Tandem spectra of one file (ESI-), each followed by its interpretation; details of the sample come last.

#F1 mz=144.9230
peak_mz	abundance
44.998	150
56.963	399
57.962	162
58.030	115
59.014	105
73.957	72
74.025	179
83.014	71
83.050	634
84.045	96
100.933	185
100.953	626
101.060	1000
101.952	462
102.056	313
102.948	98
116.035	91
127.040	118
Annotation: Not annotated. The spectrum may be mixed. tR 846 s. Energy setting: 35.

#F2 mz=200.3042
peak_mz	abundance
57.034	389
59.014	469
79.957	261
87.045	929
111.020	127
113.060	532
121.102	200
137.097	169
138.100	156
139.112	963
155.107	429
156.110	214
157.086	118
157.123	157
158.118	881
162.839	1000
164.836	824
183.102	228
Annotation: Unknown. tR 846 s. Energy setting: 35.

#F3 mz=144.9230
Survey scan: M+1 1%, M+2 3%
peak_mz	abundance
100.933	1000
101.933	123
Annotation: Reads as inorganic or metal-containing ion. A better scan would help confirm this. tR 844 s. Energy setting: 35.

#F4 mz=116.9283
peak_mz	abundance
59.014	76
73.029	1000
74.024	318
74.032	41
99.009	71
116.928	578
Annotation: No confident match or formula. tR 845 s. Energy setting: 35.

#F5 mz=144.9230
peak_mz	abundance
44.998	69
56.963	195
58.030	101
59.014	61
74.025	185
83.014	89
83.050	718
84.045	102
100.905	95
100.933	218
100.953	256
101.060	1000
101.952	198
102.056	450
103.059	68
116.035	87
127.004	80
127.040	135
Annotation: Reads as iron adduct ion (FeC2HO4-). A better scan would help confirm this. tR 845 s. Energy setting: 35.

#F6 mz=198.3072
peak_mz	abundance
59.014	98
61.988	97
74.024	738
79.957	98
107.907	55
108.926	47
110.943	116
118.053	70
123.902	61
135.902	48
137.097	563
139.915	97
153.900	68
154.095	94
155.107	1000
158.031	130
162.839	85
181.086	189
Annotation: No annotation. tR 846 s. Energy setting: 35.

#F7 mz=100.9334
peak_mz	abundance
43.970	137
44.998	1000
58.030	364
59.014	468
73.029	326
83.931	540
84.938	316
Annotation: Unknown. tR 842 s. Energy setting: 35.

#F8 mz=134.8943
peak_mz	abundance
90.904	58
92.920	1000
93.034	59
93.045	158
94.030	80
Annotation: Unknown. tR 845 s. Energy setting: 35.

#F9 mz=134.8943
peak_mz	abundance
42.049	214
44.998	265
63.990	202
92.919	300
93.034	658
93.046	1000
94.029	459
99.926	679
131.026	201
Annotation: Unassigned. tR 843 s. Energy setting: 35.

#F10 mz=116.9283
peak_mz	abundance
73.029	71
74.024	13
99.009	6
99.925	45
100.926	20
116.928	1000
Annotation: Unknown. tR 844 s. Energy setting: 35.

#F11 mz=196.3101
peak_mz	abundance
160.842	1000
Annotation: Reads as inorganic or metal-containing ion. tR 849 s. Energy setting: 35.

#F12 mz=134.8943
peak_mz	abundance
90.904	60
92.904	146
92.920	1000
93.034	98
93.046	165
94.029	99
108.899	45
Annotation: No confident match or formula. tR 846 s. Energy setting: 35.

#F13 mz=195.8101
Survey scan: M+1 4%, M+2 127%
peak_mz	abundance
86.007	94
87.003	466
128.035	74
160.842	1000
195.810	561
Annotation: Reads as inorganic or metal-containing ion. A better scan would help confirm this. tR 844 s. Energy setting: 35.

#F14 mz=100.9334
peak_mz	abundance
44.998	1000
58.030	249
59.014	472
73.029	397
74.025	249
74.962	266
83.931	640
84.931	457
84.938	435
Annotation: Unassigned. tR 844 s. Energy setting: 35.

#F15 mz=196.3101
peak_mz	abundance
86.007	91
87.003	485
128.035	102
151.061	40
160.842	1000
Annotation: Reads as inorganic or metal-containing ion. A better scan would help confirm this. tR 843 s. Energy setting: 35.

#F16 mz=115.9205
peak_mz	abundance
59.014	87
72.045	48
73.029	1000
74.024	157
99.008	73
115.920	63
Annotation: Unknown. tR 846 s. Energy setting: 35.

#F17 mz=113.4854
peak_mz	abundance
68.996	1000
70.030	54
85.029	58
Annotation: No confident match or formula. tR 847 s. Energy setting: 35.

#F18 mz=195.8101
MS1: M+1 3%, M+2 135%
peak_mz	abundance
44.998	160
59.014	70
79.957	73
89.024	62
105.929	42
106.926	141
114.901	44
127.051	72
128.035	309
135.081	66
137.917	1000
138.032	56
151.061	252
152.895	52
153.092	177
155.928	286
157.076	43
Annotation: Reads as inorganic or metal-containing ion. A better scan would help confirm this. tR 845 s. Energy setting: 35.

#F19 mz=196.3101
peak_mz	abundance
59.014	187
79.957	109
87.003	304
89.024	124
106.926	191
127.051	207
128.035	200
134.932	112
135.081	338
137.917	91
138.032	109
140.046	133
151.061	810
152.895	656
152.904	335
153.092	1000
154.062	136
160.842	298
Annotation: Reads as inorganic or metal-containing ion. A better scan would help confirm this. tR 846 s. Energy setting: 35.

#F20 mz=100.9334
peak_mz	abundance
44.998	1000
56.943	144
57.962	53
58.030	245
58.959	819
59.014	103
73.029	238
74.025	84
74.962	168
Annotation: Precursor loses CO2 to 56.943. tR 845 s. Energy setting: 35.

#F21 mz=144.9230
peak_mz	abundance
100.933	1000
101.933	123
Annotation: Reads as inorganic or metal-containing ion. A better scan would help confirm this. tR 842 s. Energy setting: 35.

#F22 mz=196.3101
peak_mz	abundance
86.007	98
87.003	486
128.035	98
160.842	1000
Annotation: Reads as inorganic or metal-containing ion. A better scan would help confirm this. tR 842 s. Energy setting: 35.

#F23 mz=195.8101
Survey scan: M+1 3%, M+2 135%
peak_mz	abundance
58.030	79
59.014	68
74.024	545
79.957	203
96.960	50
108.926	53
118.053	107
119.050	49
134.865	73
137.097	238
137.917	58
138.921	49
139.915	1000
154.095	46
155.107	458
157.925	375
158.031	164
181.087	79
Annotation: Reads as inorganic or metal-containing ion. A better scan would help confirm this. tR 845 s. Energy setting: 35.

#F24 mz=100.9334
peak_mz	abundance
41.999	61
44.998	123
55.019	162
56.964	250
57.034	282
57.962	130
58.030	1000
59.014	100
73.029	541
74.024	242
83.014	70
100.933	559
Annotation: No confident match or formula. tR 846 s. Energy setting: 35.

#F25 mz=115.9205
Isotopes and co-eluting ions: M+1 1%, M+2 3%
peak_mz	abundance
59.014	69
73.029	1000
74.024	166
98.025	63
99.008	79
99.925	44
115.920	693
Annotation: Unassigned. tR 845 s. Energy setting: 35.

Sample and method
Mass spectrometer: Thermo Orbitrap Exploris 480
Run type: pooled QC
This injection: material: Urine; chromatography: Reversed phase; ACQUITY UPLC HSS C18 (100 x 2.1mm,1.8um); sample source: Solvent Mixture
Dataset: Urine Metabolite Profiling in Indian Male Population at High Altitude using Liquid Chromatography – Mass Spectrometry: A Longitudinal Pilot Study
